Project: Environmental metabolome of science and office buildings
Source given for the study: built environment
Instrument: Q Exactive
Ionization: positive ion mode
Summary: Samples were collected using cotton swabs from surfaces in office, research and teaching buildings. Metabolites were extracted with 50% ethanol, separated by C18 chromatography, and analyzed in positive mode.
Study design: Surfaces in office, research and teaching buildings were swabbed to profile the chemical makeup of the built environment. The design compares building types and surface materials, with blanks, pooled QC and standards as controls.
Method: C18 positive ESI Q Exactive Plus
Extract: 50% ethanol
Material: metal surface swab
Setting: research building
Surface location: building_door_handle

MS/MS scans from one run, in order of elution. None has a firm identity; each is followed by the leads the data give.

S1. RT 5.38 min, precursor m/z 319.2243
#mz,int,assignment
319.224,100,C18H32NaO3+ (precursor)
113.059,7,C6H9O2+
153.127,6,C10H17O+
171.138,6,C10H19O2+
135.117,6,C10H15+
95.085,4,C7H11+
85.065,4,C5H9O+
81.070,3,C6H9+
67.054,3,C5H7+
107.086,3,C8H11+
283.190,3,
93.070,3,C7H9+
69.070,3,C5H9+
95.049,2,C6H7O+
111.080,2,C7H11O+
109.101,2,C8H13+
151.112,2,C10H15O+
119.085,2,C9H11+
301.179,2,
71.086,2,C5H11+
131.070,2,C6H11O3+
60.045,2,
121.101,2,C9H13+
125.096,2,C8H13O+
133.101,2,C10H13+
284.193,2,
277.177,1,C15H26NaO3+ (loss of C3H6)
83.085,1,C6H11+
What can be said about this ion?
Best ion formula, uncertain: C18H32NaO3+. This ion alone may not settle the call. Estimated probability 0.81.

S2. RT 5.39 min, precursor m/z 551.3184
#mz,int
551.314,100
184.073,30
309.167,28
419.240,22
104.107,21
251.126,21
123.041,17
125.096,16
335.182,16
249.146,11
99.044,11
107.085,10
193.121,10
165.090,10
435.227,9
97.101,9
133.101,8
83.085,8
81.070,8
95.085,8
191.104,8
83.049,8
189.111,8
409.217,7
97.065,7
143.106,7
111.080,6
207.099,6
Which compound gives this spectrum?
Fragments with one fitting formula: 143.106 C8H15O2+, 133.101 C10H13+, 125.096 C8H13O+, 111.080 C7H11O+, 107.085 C8H11+, 104.107 C5H14NO+, 99.044 C5H7O2+, 97.101 C7H13+, 97.065 C6H9O+, 95.085 C7H11+, 83.085 C6H11+, 83.049 C5H7O+, 81.070 C6H9+. Possible markers: 104.107 (choline). No formula scored well. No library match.

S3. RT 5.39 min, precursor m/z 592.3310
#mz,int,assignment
227.127,100,C12H19O4+
213.112,71,C11H17O4+
189.112,43,C9H17O4+
401.216,40,C20H33O8+
125.096,39,C8H13O+
175.096,38,C8H15O4+
387.200,31,C19H31O8+
83.085,30,C6H11+
383.206,29,C20H31O7+
539.284,26,C28H43O10+ (loss of 2 H2O + NH3)
557.294,22,C28H45O11+ (loss of H2O + NH3)
97.101,21,C7H13+
369.190,19,C19H29O7+
245.138,19,C12H21O5+
111.080,18,C7H11O+
157.086,13,C8H13O3+
139.075,12,C8H11O2+
107.085,11,C8H11+
521.275,10,C28H41O9+ (loss of H9NO3)
231.122,10,C11H19O5+
415.232,10,C21H35O8+
592.327,10,C28H50NO12+ (precursor)
153.091,9,C9H13O2+
199.096,8,C10H15O4+
397.222,8,C21H33O7+
365.194,7,
55.054,7,C4H7+
81.070,7,C6H9+
Best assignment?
Best ion formula, uncertain: C28H50NO12+.

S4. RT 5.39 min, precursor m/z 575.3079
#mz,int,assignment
227.127,100,C12H19O4+
213.112,77,C11H17O4+
175.096,50,C8H15O4+
125.096,50,C8H13O+
575.316,50,
189.112,48,C9H17O4+
83.085,42,C6H11+
401.216,38,C20H33O8+
387.201,31,C19H31O8+
383.206,30,C20H31O7+
97.101,28,C7H13+
111.080,26,C7H11O+
539.283,21,C28H43O10+ (loss of 2 H2O)
557.294,21,C28H45O11+ (loss of H2O)
139.075,20,C8H11O2+
369.190,20,C19H29O7+
157.086,17,C8H13O3+
153.091,13,C9H13O2+
521.273,13,C28H41O9+ (loss of 3 H2O)
143.070,13,C7H11O3+
245.138,13,C12H21O5+
107.085,11,C8H11+
55.054,11,C4H7+
199.096,11,C10H15O4+
231.122,10,C11H19O5+
415.232,10,C21H35O8+
59.049,9,C3H7O+
365.195,8,C20H29O6+
Annotation?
Best ion formula, uncertain: C28H47O12+.

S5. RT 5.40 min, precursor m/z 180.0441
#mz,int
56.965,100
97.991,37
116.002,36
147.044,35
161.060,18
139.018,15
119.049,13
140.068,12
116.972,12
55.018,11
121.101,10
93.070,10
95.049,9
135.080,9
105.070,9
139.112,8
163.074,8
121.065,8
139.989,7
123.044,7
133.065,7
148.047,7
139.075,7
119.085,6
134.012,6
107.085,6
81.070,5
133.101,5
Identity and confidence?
Fragments with one fitting formula: 105.070 C8H9+, 55.018 C3H3O+. No formula scored well. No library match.

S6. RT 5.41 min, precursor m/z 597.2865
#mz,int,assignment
597.287,100,C28H46NaO12+ (precursor)
409.182,20,C19H30NaO8+
211.094,14,C9H16NaO4+
437.213,9,C21H34NaO8+
227.127,9,C12H19O4+
423.197,9,C20H32NaO8+
125.096,7,C8H13O+
197.078,6,C8H14NaO4+
183.063,6,C7H12NaO4+
189.112,5,C9H17O4+
97.101,4,C7H13+
213.112,4,C11H17O4+
83.085,2,C6H11+
199.096,2,C10H15O4+
107.085,2,C8H11+
410.184,2,
123.041,2,C5H8NaO2+
579.349,2,
143.070,2,C7H11O3+
175.096,2,C8H15O4+
93.070,2,C7H9+
111.080,2,C7H11O+
95.085,2,C7H11+
439.226,2,
153.091,1,C9H13O2+
353.230,1,C18H34NaO5+
81.070,1,C6H9+
135.080,1,C9H11O+
Annotation?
Best ion formula, uncertain: C28H46NaO12+.

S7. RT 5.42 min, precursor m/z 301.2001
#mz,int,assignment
240.232,100,
153.127,83,C10H17O+
113.060,63,C6H9O2+
95.085,61,C7H11+
129.054,60,C6H9O3+
67.054,59,C5H7+
135.117,52,C10H15+
111.044,48,C6H7O2+
81.070,48,C6H9+
101.060,43,C5H9O2+
171.138,41,C10H19O2+
69.070,30,C5H9+
147.065,29,C6H11O4+
85.065,22,C5H9O+
97.065,21,C6H9O+
107.086,16,C8H11+
131.070,16,C6H11O3+
93.070,15,C7H9+
109.101,15,C8H13+
283.193,14,
83.049,13,C5H7O+
83.085,12,C6H11+
137.132,12,C10H17+
95.049,12,C6H7O+
241.085,11,
55.055,11,C4H7+
237.185,11,C15H25O2+ (loss of CH2O2 + H2O)
71.049,11,C4H7O+
Identity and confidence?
Best ion formula, uncertain: C16H29O5+. Estimated probability 0.81.

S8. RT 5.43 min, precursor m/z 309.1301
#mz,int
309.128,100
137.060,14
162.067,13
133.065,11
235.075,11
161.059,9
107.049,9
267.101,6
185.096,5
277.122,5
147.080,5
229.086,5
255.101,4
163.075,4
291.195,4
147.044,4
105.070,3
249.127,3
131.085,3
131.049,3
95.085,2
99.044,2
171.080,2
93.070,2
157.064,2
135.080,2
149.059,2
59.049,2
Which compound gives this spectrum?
Fragments with one fitting formula: 137.060 C8H9O2+, 135.080 C9H11O+, 131.085 C10H11+, 107.049 C7H7O+, 105.070 C8H9+, 99.044 C5H7O2+, 95.085 C7H11+, 93.070 C7H9+, 59.049 C3H7O+. No formula scored well. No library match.

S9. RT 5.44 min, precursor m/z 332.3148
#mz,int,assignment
332.317,100,C19H42NO3+ (precursor)
149.060,28,
88.076,26,
270.279,17,C17H36NO+ (loss of C2H6O2)
150.112,8,C6H16NO3+
57.070,7,C4H9+
71.085,7,C5H11+
114.072,6,
127.112,5,C8H15O+
167.070,5,
137.060,5,
70.065,4,
93.070,4,C7H9+
109.101,3,C8H13+
98.984,3,
95.085,3,C7H11+
85.101,3,C6H13+
91.054,3,C7H7+
81.070,3,C6H9+
150.064,3,
132.102,2,
188.129,2,
288.101,2,
296.278,2,
107.086,2,C8H11+
71.049,2,C4H7O+
99.081,2,C6H11O+
99.044,2,C5H7O2+
What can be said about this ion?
Best ion formula, uncertain: C19H42NO3+. This scan alone may not settle the call. Estimated probability 0.74.

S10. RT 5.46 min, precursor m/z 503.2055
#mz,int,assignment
293.116,100,C19H17O3+
265.122,53,C18H17O2+
445.293,45,
167.070,41,C9H11O3+
163.039,38,C9H7O3+
473.196,36,C29H29O6+ (loss of CH2O)
191.070,35,C11H11O3+
107.049,30,C7H7O+
192.078,24,C11H12O3+•
485.195,23,C30H29O6+ (loss of H2O)
317.172,21,
179.070,20,C10H11O3+
95.085,18,C7H11+
133.065,18,C9H9O+
251.069,17,C16H11O3+
107.085,17,C8H11+
485.335,17,
125.096,15,C8H13O+
109.065,15,C7H9O+
177.054,15,C10H9O3+
93.070,15,C7H9+
195.065,14,C10H11O4+
207.064,14,C11H11O4+
319.131,14,
99.044,14,C5H7O2+
81.070,13,C6H9+
307.132,13,C20H19O3+
180.078,12,C10H12O3+•
What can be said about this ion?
Best ion formula, uncertain: C30H31O7+. Estimated probability 0.63.

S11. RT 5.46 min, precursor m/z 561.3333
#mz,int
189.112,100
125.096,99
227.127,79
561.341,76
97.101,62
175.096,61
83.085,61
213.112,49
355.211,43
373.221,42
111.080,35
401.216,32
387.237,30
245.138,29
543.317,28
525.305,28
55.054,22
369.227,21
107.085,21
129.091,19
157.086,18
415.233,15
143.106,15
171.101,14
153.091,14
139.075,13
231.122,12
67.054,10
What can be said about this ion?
Fragments with one fitting formula: 171.101 C9H15O3+, 157.086 C8H13O3+, 143.106 C8H15O2+, 129.091 C7H13O2+, 125.096 C8H13O+, 111.080 C7H11O+, 107.085 C8H11+, 97.101 C7H13+, 83.085 C6H11+, 67.054 C5H7+, 55.054 C4H7+. No formula scored well. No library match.

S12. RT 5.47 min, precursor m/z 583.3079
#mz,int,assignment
583.307,100,C28H48NaO11+ (precursor)
395.203,15,C19H32NaO7+
409.218,9,C20H34NaO7+
211.094,8,C9H16NaO4+
423.196,7,
125.096,7,C8H13O+
227.127,6,C12H19O4+
197.078,4,C8H14NaO4+
123.041,4,C5H8NaO2+
97.101,4,C7H13+
183.099,4,C8H16NaO3+
189.112,4,C9H17O4+
83.085,4,C6H11+
213.112,3,C11H17O4+
437.213,3,C21H34NaO8+
175.096,2,C8H15O4+
55.054,2,C4H7+
107.085,2,C8H11+
249.109,2,C12H18NaO4+
111.080,1,C7H11O+
396.206,1,
169.083,1,C7H14NaO3+
251.125,1,C12H20NaO4+
81.070,1,C6H9+
373.220,1,C17H34NaO7+
133.101,1,C10H13+
67.054,1,C5H7+
424.199,1,
Annotation?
Best ion formula, uncertain: C28H48NaO11+.

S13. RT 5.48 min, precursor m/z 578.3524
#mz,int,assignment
189.112,100,C9H17O4+
227.127,93,C12H19O4+
125.096,86,C8H13O+
373.222,65,C19H33O7+
175.096,61,C8H15O4+
213.112,56,C11H17O4+
543.316,53,C28H47O10+ (loss of H2O + NH3)
83.085,50,C6H11+
355.211,50,C19H31O6+
97.101,47,C7H13+
401.216,47,C20H33O8+
525.305,46,C28H45O9+ (loss of 2 H2O + NH3)
387.237,45,C20H35O7+
245.138,36,C12H21O5+
369.226,30,C20H33O6+
111.080,28,C7H11O+
415.232,23,C21H35O8+
59.049,20,C3H7O+
107.085,19,C8H11+
55.054,19,C4H7+
129.091,18,C7H13O2+
157.086,17,C8H13O3+
231.122,16,C11H19O5+
143.106,15,C8H15O2+
171.101,15,C9H15O3+
153.091,14,C9H13O2+
139.075,13,C8H11O2+
383.205,13,
Identity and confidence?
Best ion formula, uncertain: C28H52NO11+.

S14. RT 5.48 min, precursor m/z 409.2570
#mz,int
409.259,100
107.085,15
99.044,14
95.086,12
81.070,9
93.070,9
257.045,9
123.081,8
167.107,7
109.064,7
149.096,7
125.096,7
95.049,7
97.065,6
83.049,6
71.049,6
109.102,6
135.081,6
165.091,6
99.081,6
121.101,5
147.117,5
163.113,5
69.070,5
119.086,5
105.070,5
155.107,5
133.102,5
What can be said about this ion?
Fragments with one fitting formula: 167.107 C10H15O2+, 149.096 C10H13O+, 147.117 C11H15+, 135.081 C9H11O+, 125.096 C8H13O+, 123.081 C8H11O+, 121.101 C9H13+, 119.086 C9H11+, 109.102 C8H13+, 109.064 C7H9O+, 107.085 C8H11+, 105.070 C8H9+, 99.081 C6H11O+, 99.044 C5H7O2+, 97.065 C6H9O+, 95.086 C7H11+, 95.049 C6H7O+, 93.070 C7H9+, 83.049 C5H7O+, 81.070 C6H9+, 71.049 C4H7O+, 69.070 C5H9+. Tentative formulas, best first: C23H37O6+, score 0.39. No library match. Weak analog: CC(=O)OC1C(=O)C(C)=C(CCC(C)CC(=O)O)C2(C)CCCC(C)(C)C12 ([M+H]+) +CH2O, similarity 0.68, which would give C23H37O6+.

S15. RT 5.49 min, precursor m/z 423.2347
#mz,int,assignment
423.233,100,C21H36NaO7+ (precursor)
251.125,11,C12H20NaO4+
195.099,11,C9H16NaO3+
109.101,7,C8H13+
81.070,5,C6H9+
93.070,5,C7H9+
107.085,5,C8H11+
95.085,4,C7H11+
99.044,4,C5H7O2+
125.096,4,C8H13O+
109.065,4,C7H9O+
229.143,4,C12H21O4+
57.034,3,C3H5O+
99.080,3,C6H11O+
67.054,3,C5H7+
121.101,3,C9H13+
133.101,3,C10H13+
147.116,3,C11H15+
111.080,3,C7H11O+
123.080,3,C8H11O+
155.106,3,C9H15O2+
139.074,3,C8H11O2+
145.101,3,C11H13+
127.111,3,C8H15O+
167.106,3,C10H15O2+
69.034,3,C4H5O+
97.065,3,C6H9O+
123.041,2,C5H8NaO2+
What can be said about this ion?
Ion C21H36NaO7+, likely [M+Na]+ of C21H36O7; structure open. Estimated probability 0.82.

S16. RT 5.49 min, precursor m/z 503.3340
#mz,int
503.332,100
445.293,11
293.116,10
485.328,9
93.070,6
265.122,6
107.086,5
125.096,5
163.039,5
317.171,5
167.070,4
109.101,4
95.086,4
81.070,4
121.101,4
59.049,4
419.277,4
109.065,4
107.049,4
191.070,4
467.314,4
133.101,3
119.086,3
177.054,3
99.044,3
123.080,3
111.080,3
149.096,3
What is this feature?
Losses from the precursor: 2 H2O to 467.314. Fragments with one fitting formula: 167.070 C9H11O3+, 149.096 C10H13O+, 133.101 C10H13+, 125.096 C8H13O+, 123.080 C8H11O+, 121.101 C9H13+, 119.086 C9H11+, 111.080 C7H11O+, 109.101 C8H13+, 109.065 C7H9O+, 107.086 C8H11+, 107.049 C7H7O+, 99.044 C5H7O2+, 95.086 C7H11+, 93.070 C7H9+, 81.070 C6H9+, 59.049 C3H7O+. No formula scored well. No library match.

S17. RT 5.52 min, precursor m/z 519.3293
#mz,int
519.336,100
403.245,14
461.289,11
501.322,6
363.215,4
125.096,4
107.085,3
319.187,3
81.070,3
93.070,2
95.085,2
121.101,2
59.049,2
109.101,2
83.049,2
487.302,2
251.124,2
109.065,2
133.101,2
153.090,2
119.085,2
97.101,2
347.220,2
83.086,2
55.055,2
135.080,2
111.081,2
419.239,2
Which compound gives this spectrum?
Losses from the precursor: CH4O to 487.302. Fragments with one fitting formula: 135.080 C9H11O+, 133.101 C10H13+, 125.096 C8H13O+, 121.101 C9H13+, 119.085 C9H11+, 111.081 C7H11O+, 109.101 C8H13+, 109.065 C7H9O+, 107.085 C8H11+, 97.101 C7H13+, 95.085 C7H11+, 93.070 C7H9+, 83.086 C6H11+, 83.049 C5H7O+, 81.070 C6H9+, 59.049 C3H7O+, 55.055 C4H7+. No formula scored well. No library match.

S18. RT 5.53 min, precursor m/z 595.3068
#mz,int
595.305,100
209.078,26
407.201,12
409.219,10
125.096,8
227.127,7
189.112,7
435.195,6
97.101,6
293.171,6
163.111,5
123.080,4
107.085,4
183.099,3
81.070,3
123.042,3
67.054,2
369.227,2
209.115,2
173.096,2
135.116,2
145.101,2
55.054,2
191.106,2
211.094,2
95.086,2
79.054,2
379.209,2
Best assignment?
Fragments with one fitting formula: 163.111 C11H15O+, 145.101 C11H13+, 135.116 C10H15+, 125.096 C8H13O+, 123.080 C8H11O+, 107.085 C8H11+, 97.101 C7H13+, 95.086 C7H11+, 81.070 C6H9+, 79.054 C6H7+, 67.054 C5H7+, 55.054 C4H7+. No formula scored well. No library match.

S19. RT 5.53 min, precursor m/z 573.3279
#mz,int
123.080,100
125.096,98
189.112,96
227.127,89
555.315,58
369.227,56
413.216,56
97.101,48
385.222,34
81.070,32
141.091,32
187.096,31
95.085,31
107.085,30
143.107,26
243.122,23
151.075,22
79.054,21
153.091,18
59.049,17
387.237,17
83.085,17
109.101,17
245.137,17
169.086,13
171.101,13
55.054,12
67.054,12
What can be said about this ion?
Tentative formulas, best first: C30H45N4O7+, score 0.61; C29H49O11+, score 0.39. Top candidate: [M+H]+ of C30H44N4O7. If C30H45N4O7+: fragments: 555.315 C30H43N4O6+, 387.237 C20H35O7+, 369.227 C20H33O6+, 245.137 C12H21O5+, 243.122 C12H19O5+, 227.127 C12H19O4+, 189.112 C9H17O4+, 187.096 C9H15O4+, 171.101 C9H15O3+, 169.086 C9H13O3+, 153.091 C9H13O2+, 151.075 C9H11O2+, 143.107 C8H15O2+, 141.091 C8H13O2+, 125.096 C8H13O+, 123.080 C8H11O+, 109.101 C8H13+, 107.085 C8H11+, 97.101 C7H13+, 95.085 C7H11+, 83.085 C6H11+, 81.070 C6H9+, 79.054 C6H7+, 67.054 C5H7+, 59.049 C3H7O+, 55.054 C4H7+. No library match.
